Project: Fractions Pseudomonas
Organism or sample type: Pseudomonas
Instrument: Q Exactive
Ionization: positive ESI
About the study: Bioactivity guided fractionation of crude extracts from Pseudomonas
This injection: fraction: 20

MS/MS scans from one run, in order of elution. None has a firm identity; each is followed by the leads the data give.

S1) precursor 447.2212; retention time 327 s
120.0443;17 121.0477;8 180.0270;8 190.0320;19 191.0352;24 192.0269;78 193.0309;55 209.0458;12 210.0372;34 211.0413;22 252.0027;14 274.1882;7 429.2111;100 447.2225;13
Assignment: Formula candidates: C20H32N4NaO6+, score 0.12. Precursor loses H2O to 429.2111.

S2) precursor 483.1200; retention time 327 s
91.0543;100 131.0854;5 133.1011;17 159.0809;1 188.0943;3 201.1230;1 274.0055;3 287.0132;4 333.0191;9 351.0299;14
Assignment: By mass alone: 133.1011 C10H13+, 91.0543 C7H7+. Possible markers: 91.0543 (benzyl or tropylium).

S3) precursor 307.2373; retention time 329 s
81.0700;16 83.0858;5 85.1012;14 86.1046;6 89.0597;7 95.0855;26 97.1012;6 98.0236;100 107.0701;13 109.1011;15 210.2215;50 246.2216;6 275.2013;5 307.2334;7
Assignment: Formula candidates: C18H31N2O2+, score 0.41. By mass alone: 109.1011 C8H13+, 107.0701 C4H11O3+, 98.0236 C4H4NO2+, 97.1012 C7H13+, 95.0855 C7H11+, 89.0597 C4H9O2+, 85.1012 C6H13+, 83.0858 C6H11+, 81.0700 C6H9+.

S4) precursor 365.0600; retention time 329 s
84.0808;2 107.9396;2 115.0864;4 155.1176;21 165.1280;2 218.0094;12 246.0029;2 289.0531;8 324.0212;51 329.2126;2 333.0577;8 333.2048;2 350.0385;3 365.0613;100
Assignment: Formula candidates: C14H18N2NaO4S2+, score 0.11. By mass alone: 115.0864 C5H11N2O+.

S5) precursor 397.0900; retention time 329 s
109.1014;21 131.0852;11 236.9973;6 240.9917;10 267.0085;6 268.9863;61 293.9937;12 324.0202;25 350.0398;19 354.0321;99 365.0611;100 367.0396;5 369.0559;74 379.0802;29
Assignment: Best ion formula, uncertain: C19H18NaO8+. Confidence 0.56.
Assigned peaks: 379.0802 C19H16NaO7+ loss of H2O; 369.0559 C17H14NaO8+ loss of C2H4; 365.0611 C18H14NaO7+ loss of CH4O; 131.0852 C10H11+; 109.1014 C8H13+

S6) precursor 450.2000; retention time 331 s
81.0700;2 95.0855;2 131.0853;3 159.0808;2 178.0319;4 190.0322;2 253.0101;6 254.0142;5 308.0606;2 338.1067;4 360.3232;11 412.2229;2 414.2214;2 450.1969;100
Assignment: By mass alone: 131.0853 C10H11+, 95.0855 C7H11+, 81.0700 C6H9+.

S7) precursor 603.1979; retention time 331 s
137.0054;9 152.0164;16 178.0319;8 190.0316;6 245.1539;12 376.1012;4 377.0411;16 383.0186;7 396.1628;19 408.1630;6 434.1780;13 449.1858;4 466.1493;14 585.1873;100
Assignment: Formula candidates: C33H35N2O5S2+, score 0.19. Precursor loses H2O to 585.1873.

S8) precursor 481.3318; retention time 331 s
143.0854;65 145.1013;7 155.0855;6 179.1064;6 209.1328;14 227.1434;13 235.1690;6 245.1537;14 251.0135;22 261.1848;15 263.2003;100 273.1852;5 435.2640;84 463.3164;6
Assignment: By mass alone: 155.0855 C12H11+, 145.1013 C11H13+, 143.0854 C11H11+.
